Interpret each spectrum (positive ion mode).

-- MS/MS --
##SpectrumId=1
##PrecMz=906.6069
629.550 1.00 = C41H73O4+
889.581 0.14 = C47H86O13P+ (loss of NH3)
906.598 0.21 = C47H89NO13P+ (precursor)
Call: A weak lead: PI 38:3, C47H85O13P, [M+NH4]+. Confidence 0.50. Elutes at 378 s.

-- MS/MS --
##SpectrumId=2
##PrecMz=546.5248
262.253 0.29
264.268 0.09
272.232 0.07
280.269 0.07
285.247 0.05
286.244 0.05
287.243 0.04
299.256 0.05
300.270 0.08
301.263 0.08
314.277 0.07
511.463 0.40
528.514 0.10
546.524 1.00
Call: The ion is C36H68NO2+. Elutes at 422 s.

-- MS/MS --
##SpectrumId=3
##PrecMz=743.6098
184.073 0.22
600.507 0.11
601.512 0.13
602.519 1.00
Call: Candidate ion formulas, none certain: C42H84N2O6P+ (100% of fragment height). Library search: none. Elutes at 384 s.

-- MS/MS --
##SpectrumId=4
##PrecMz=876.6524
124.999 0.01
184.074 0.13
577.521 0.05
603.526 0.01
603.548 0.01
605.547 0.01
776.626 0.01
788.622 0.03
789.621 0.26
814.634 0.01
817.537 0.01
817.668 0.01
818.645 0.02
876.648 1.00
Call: Ion formula probably C51H91NO8P+. Elutes at 436 s.

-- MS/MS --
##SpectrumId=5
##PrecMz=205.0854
65.041 0.06
65.045 0.03
93.039 0.12
103.009 0.03
121.034 0.14
149.023 1.00 = C8H5O3+ (loss of C4H8)
163.968 0.10
Call: Ion formula probably C12H13O3+. A better scan would help confirm this. Confidence 0.87. Elutes at 424 s.

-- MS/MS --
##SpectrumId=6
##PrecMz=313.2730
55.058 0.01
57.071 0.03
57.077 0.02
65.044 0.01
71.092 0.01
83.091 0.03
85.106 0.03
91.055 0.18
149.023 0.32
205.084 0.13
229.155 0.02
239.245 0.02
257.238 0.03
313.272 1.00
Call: Ion formula probably C19H37O3+. May be an in-source fragment. Elutes at 426 s.

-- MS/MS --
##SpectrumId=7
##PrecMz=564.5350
236.237 0.03
250.252 0.04
262.254 0.47 = C18H32N+
264.268 0.12 = C18H34N+
280.263 0.06 = C18H34NO+
516.511 0.03
528.521 0.08
546.526 1.00 = C36H68NO2+ (loss of H2O)
564.532 0.25 = C36H70NO3+ (precursor)
Call: A weak lead: Cer 36:2;O2, C36H69NO3, [M+H]+. Confidence 0.58. Elutes at 422 s.

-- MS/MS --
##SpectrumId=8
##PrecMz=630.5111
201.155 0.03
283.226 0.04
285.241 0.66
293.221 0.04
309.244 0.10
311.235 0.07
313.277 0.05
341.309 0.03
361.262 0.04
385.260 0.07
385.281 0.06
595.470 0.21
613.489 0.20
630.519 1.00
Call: Formula: undetermined. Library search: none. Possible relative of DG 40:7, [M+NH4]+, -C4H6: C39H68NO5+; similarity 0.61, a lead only. Elutes at 414 s.

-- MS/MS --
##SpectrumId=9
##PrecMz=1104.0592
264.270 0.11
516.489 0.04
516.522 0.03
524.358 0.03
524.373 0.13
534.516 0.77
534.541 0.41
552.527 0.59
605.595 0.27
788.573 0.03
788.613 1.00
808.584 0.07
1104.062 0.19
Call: Ion formula probably C70H139N2O6+. A better scan would help confirm this. Some main peaks are unassigned, so the spectrum may be mixed. Elutes at 431 s.

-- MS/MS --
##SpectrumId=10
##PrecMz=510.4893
224.238 0.05 = C15H30N+
236.237 0.54 = C16H30N+
252.267 0.02
254.247 0.07 = C16H32NO+
264.269 0.25 = C18H34N+
282.280 0.03
462.468 0.03
474.467 0.09 = C32H60NO+ (loss of 2 H2O)
492.479 1.00 = C32H62NO2+ (loss of H2O)
510.491 0.19 = C32H64NO3+ (precursor)
Call: A weak lead: Cer 32:1;O2, C32H63NO3, [M+H]+. Confidence 0.65. Elutes at 373 s.

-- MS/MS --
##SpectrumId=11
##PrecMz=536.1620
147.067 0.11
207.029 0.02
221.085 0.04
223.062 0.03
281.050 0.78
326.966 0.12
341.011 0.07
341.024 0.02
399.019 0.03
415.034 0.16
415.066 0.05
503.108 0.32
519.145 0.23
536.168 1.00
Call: Reads as siloxane background ion. Confidence 0.95. Elutes at 414 s.

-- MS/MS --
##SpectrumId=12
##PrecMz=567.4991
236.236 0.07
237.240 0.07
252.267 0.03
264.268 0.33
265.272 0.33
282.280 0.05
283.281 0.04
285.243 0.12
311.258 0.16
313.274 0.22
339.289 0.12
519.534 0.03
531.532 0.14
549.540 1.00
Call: The ion is C35H67O5+. Some main peaks are unassigned, so the spectrum may be mixed. Elutes at 447 s.

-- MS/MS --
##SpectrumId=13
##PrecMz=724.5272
203.179 0.01 = C15H23+
266.284 0.01 = C18H36N+
269.226 0.01
279.267 0.02 = C19H35O+
330.288 0.01
361.274 0.26 = C23H37O3+
362.244 0.01
363.287 0.01 = C23H39O3+
364.261 0.16
484.288 0.03
583.509 0.10 = C39H67O3+
706.513 0.01 = C41H73NO6P+ (loss of H2O)
706.539 0.01
724.524 1.00 = C41H75NO7P+ (precursor)
Call: A weak lead: PE O-36:5, C41H74NO7P, [M+H]+. Confidence 0.59. Elutes at 404 s.

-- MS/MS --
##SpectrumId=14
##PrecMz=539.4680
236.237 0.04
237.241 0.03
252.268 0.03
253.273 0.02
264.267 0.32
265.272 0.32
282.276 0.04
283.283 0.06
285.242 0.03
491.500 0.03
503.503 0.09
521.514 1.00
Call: Ion formula probably C33H63O5+. Some main peaks are unassigned, so the spectrum may be mixed. Elutes at 414 s.

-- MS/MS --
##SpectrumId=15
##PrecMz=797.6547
184.073 0.47 = C5H15NO4P+
185.077 0.02
366.312 0.02
367.315 0.03
368.324 0.03
628.545 0.02
654.552 0.21
655.556 0.20
656.562 1.00
Call: Likely the lipid SM 41:3;O2 (C46H89N2O6P, [M+H]+). Confidence 0.90. Elutes at 423 s.

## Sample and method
Source: Homo sapiens
Run details: medium: delipidated serum DMEM; treatment: BSA-oleate; genotype: TM6SF2 knockdown (shRNA); strain: HuH-7_Lok; dose: 200 µM oleate for 24 h; material: HuH-7_Lok liver cell line cells
Project: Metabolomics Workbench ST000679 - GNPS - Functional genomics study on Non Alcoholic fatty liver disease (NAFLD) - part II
